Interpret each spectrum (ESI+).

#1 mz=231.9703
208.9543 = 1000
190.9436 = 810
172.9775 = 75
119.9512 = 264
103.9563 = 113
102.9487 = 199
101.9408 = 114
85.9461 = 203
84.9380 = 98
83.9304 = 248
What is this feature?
Reads as inorganic or metal-containing ion. Estimated probability 0.80. RT = 34 s

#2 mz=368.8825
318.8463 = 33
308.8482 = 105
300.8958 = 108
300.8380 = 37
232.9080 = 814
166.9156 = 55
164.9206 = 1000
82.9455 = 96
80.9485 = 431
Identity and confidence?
Reads as inorganic or metal-containing ion. Estimated probability 0.80. RT = 35 s

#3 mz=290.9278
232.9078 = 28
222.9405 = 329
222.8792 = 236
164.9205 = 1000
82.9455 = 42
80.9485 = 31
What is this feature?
Reads as inorganic or metal-containing ion. Estimated probability 0.80. RT = 36 s

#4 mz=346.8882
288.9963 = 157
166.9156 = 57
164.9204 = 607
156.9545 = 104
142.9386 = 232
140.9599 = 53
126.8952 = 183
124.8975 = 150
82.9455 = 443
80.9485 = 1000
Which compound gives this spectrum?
Reads as inorganic or metal-containing ion. Estimated probability 0.65. RT = 36 s

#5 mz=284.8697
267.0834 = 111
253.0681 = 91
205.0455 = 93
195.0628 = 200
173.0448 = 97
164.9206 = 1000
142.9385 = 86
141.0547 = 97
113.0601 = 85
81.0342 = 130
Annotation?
Fragments with one fitting formula: 81.0342 C5H5O+. RT = 37 s

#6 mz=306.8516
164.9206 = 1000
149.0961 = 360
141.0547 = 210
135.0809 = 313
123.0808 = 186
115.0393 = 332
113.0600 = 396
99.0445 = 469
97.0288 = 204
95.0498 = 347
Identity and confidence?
Fragments with one fitting formula: 99.0445 C5H7O2+, 97.0288 C5H5O2+, 95.0498 C6H7O+. RT = 37 s

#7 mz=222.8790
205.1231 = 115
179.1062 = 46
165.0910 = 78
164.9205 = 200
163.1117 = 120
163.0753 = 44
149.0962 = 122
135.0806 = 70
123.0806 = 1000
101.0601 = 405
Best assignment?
Unknown. RT = 37 s

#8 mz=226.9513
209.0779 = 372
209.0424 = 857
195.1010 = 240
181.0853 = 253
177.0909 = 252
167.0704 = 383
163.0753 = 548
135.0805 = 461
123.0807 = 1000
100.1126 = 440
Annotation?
Reads as salt cluster ion (C3H3O6Na4+). A better scan would help confirm this. Estimated probability 0.95. RT = 38 s

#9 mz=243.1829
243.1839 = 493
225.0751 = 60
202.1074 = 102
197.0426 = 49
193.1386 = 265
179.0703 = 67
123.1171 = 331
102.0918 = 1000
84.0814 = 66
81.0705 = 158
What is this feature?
Fragments with one fitting formula: 123.1171 C9H15+, 102.0918 C5H12NO+, 84.0814 C5H10N+, 81.0705 C6H9+. RT = 40 s

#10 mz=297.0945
297.0949 = 1000 "C12H18NaO7+ (precursor)"
279.0846 = 111 "C12H16NaO6+ loss of H2O"
253.1044 = 22 "C11H18NaO5+ loss of CO2"
253.0681 = 45 "C10H14NaO6+ loss of C2H4O"
251.0890 = 44 "C11H16NaO5+ loss of CH2O2"
235.0943 = 51 "C11H16NaO4+ loss of CH2O3"
217.1047 = 113
207.0995 = 26 "C10H16NaO3+ loss of C2H2O4"
181.0469 = 30 "C7H10NaO4+ loss of C5H8O3"
142.9386 = 27
Best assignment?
C12H18NaO7+; most likely C12H18O7 as [M+Na]+. No structure assigned. Estimated probability 0.89. RT = 42 s

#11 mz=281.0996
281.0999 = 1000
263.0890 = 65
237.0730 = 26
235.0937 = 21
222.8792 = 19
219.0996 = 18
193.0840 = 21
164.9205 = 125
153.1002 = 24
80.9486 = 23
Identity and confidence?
C12H18NaO6+; most likely C12H18O6 as [M+Na]+. No structure assigned. RT = 43 s

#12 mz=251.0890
251.0890 = 1000 "C11H16NaO5+ (precursor)"
233.1159 = 21
233.0423 = 10
205.1224 = 11
205.0854 = 10
193.0859 = 23 "C11H13O3+ loss of H3NaO2"
191.1064 = 19
135.0805 = 27
123.0808 = 19
80.9485 = 46
Best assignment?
Best ion formula, uncertain: C11H16NaO5+. Possibly formed in the source. Estimated probability 0.88. RT = 44 s

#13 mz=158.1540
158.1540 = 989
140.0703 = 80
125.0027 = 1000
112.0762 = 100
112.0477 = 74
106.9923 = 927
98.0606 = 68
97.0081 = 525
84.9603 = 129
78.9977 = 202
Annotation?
Best ion formula, uncertain: C9H20NO+. The call may need more than this one scan. Much of the strong signal is not assigned to this ion. RT = 53 s

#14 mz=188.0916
188.0919 = 819 "C8H14NO4+ (precursor)"
171.0653 = 946 "C8H11O4+ loss of NH3"
170.0797 = 569
156.0656 = 452 "C7H10NO3+ loss of CH4O"
153.0547 = 510 "C8H9O3+ loss of H2O + NH3"
142.1228 = 1000
128.0708 = 823 "C6H10NO2+ loss of C2H4O2"
111.0444 = 957 "C6H7O2+ loss of C2H7NO2"
110.0605 = 475 "C6H8NO+ loss of C2H6O3"
84.0450 = 794 "C4H6NO+ loss of C4H8O3"
What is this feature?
Ion formula C8H14NO4+; adduct and structure open. Estimated probability 0.99. RT = 55 s

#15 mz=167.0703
167.0701 = 333 "C9H11O3+ (precursor)"
149.0598 = 139 "C9H9O2+ loss of H2O"
139.0754 = 249 "C8H11O2+ loss of CO"
125.0599 = 177 "C7H9O2+ loss of C2H2O"
121.0650 = 297 "C8H9O+ loss of CH2O2"
107.0859 = 152
102.9707 = 245
97.0653 = 142 "C6H9O+ loss of C3H2O2"
93.0704 = 208 "C7H9+ loss of C2H2O3"
84.9603 = 1000
What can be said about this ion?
Ion formula C9H11O3+; adduct and structure open. Estimated probability 1.00. RT = 66 s

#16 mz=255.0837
255.0843 = 1000 "C10H16NaO6+ (precursor)"
237.0741 = 254 "C10H14NaO5+ loss of H2O"
219.1010 = 79
209.0800 = 88
191.0703 = 110
177.0911 = 81
163.0754 = 81 "C10H11O2+ loss of H5NaO4"
149.0595 = 75 "C9H9O2+ loss of CH7NaO4"
99.0445 = 74 "C5H7O2+ loss of C5H9NaO4"
95.0495 = 74 "C6H7O+ loss of C4H9NaO5"
Identity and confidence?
C10H16NaO6+; most likely C10H16O6 as [M+Na]+. No structure assigned. Estimated probability 0.81. RT = 83 s

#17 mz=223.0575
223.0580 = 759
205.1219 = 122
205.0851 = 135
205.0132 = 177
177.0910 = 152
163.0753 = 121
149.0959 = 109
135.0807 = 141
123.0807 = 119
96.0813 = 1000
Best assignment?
C9H12NaO5+; most likely C9H12O5 as [M+Na]+. No structure assigned. RT = 93 s

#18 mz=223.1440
223.1472 = 101 "C12H19N2O2+ (precursor)"
205.0856 = 102
205.0132 = 203
177.0909 = 123 "C11H13O2+ loss of CH6N2"
177.0189 = 91
163.0754 = 122 "C10H11O2+ loss of C2H8N2"
149.0965 = 87
135.0807 = 86
123.0807 = 61
96.0813 = 1000 "C6H10N+ loss of C6H9NO2"
Which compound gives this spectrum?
Best ion formula, uncertain: C12H19N2O2+. Estimated probability 0.84. RT = 98 s

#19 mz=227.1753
227.1753 = 1000 "C12H23N2O2+ (precursor)"
209.1649 = 365 "C12H21N2O+ loss of H2O"
209.0804 = 161
181.0859 = 168
167.0703 = 224
163.0753 = 149
135.0805 = 105
114.0916 = 103 "C6H12NO+ loss of C6H11NO"
100.1125 = 683 "C6H14N+ loss of C6H9NO2"
96.0812 = 162 "C6H10N+ loss of C6H13NO2"
What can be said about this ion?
Best ion formula, uncertain: C12H23N2O2+. Estimated probability 0.90. RT = 130 s

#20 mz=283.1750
283.1745 = 67 "C12H27O7+ (precursor)"
265.1065 = 101
265.0693 = 160
237.0733 = 103
219.1016 = 55
205.0856 = 56
193.0841 = 72
177.1126 = 76 "C8H17O4+ loss of C4H10O3"
133.0860 = 466
89.0603 = 1000 "C4H9O2+ loss of C8H18O5"
Best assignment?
Tentatively Hexaethylene glycol, OCCOCCOCCOCCOCCOCCO (C12H26O7, [M+H]+). Estimated probability 0.61. RT = 132 s.
Possible structures for C12H26O7 [M+H]+ (probability): 0.61 Hexaethylene glycol, OCCOCCOCCOCCOCCOCCO | 0.39 none of these

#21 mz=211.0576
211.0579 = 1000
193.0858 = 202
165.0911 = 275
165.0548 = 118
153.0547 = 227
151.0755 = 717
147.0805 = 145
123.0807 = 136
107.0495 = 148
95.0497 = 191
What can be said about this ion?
Fragments with one fitting formula: 95.0497 C6H7O+. RT = 141 s

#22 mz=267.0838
267.0845 = 1000 "C11H16NaO6+ (precursor)"
249.1108 = 50
249.0747 = 63 "C11H14NaO5+ loss of H2O"
221.0801 = 61
209.1173 = 104
207.1011 = 34
189.0909 = 32
149.0959 = 38
99.0445 = 38 "C5H7O2+ loss of C6H9NaO4"
95.0497 = 34 "C6H7O+ loss of C5H9NaO5"
Best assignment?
Best ion formula, uncertain: C11H16NaO6+. Estimated probability 0.60. RT = 152 s

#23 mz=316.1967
216.1231 = 224 "C10H18NO4+ loss of C2H12O4"
176.0917 = 44
175.0966 = 221
159.0653 = 59 "C7H11O4+ loss of C5H19NO4"
131.0704 = 62 "C6H11O3+ loss of C6H19NO5"
123.1170 = 158 "C9H15+ loss of C3H15NO8"
102.0918 = 691 "C5H12NO+"
87.0446 = 1000 "C4H7O2+"
84.0814 = 44 "C5H10N+"
81.0705 = 55 "C6H9+"
Identity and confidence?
Best ion formula, uncertain: C12H30NO8+. Another ion of the same compound would help confirm this. Estimated probability 0.65. RT = 155 s

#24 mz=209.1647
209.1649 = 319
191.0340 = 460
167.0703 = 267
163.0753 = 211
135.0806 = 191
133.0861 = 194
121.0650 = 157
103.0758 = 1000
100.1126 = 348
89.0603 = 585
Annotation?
Best ion formula, uncertain: C12H21N2O+. Much of the strong signal is not assigned to this ion. RT = 163 s

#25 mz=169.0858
169.0860 = 573 "C9H13O3+ (precursor)"
151.0753 = 472 "C9H11O2+ loss of H2O"
141.0909 = 427 "C8H13O2+ loss of CO"
127.0754 = 1000 "C7H11O2+ loss of C2H2O"
123.0806 = 438
111.0443 = 205 "C6H7O2+ loss of C3H6O"
109.0650 = 462 "C7H9O+ loss of C2H4O2"
99.0444 = 174 "C5H7O2+ loss of C4H6O"
95.0859 = 224 "C7H11+ loss of C2H2O3"
81.0704 = 285 "C6H9+ loss of C3H4O3"
Which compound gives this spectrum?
Ion formula C9H13O3+; adduct and structure open. A better scan would help confirm this. Estimated probability 0.98. RT = 170 s

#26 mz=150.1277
150.1275 = 146 "C10H16N+ (precursor)"
119.0856 = 358 "C9H11+ loss of CH5N"
91.0546 = 1000 "C7H7+ loss of C3H9N"
Identity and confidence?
Ion formula C10H16N+; adduct and structure open. Class: Benzene and substituted derivatives. Estimated probability 1.00. RT = 199 s

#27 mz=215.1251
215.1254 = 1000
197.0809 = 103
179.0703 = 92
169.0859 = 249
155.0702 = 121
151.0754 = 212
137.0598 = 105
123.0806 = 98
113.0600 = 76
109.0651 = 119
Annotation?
Best ion formula, uncertain: C9H20NaO4+. Another ion of the same compound would help confirm this. RT = 201 s

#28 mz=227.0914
227.0896 = 154 "C11H15O5+ (precursor)"
209.1648 = 313
209.0808 = 171 "C11H13O4+ loss of H2O"
181.0858 = 275 "C10H13O3+ loss of CH2O2"
167.0702 = 408 "C9H11O3+ loss of C2H4O2"
163.0753 = 208 "C10H11O2+ loss of CH2O2 + H2O"
135.0805 = 167
121.0650 = 122 "C8H9O+ loss of C3H6O4"
107.0495 = 102 "C7H7O+ loss of C4H8O4"
100.1125 = 1000
Identity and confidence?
C11H15O5+; most likely C11H14O5 as [M+H]+. No structure assigned. Estimated probability 0.71. RT = 202 s

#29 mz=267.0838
267.0844 = 1000 "C11H16NaO6+ (precursor)"
249.1117 = 139
231.1015 = 64
221.1168 = 66
207.1012 = 58
203.1065 = 84
161.0958 = 61
153.0546 = 59 "C8H9O3+ loss of C3H7NaO3"
95.0496 = 81 "C6H7O+ loss of C5H9NaO5"
89.0602 = 76 "C4H9O2+ loss of C7H7NaO4"
Annotation?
Ion formula C11H16NaO6+; adduct and structure open. Another ion of the same compound would help confirm this. Estimated probability 0.98. RT = 205 s

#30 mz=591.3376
519.2953 = 328 "C29H43O8+ loss of H8O4"
165.0910 = 696 "C10H13O2+"
139.0754 = 370 "C8H11O2+"
121.0650 = 380 "C8H9O+"
113.0600 = 302 "C6H9O2+"
105.0703 = 332 "C8H9+"
97.0653 = 336 "C6H9O+"
95.0496 = 1000 "C6H7O+"
93.0704 = 454 "C7H9+"
81.0341 = 731 "C5H5O+"
What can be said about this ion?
Best ion formula, uncertain: C29H51O12+. Another ion of the same compound would help confirm this. Estimated probability 0.73. RT = 209 s

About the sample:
Organism listed for the study: Lingulodinium
Acquired on: Q Exactive
Study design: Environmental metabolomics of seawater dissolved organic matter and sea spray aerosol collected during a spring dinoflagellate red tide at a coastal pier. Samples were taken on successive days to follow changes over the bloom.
Setting: coastal pier, red tide bloom
Material: sea spray aerosol (PPL extracted)
Method: positive mode
Dataset: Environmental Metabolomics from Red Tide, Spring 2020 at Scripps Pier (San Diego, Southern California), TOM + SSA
Keywords: DOM, TOM, Environmental Metabolomics, Sea Spray Aerosols, Red Tide, Dinoflagelate
